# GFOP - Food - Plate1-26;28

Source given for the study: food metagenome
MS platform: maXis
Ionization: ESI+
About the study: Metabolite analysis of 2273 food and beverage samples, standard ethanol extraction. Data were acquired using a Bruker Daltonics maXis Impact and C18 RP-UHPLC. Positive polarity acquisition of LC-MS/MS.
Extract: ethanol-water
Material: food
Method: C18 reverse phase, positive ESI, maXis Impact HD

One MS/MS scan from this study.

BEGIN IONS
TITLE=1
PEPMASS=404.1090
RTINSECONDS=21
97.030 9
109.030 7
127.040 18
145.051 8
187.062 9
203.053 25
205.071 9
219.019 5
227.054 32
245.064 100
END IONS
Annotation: By mass alone: 145.051 C6H9O4+, 109.030 C6H5O2+, 97.030 C5H5O2+.
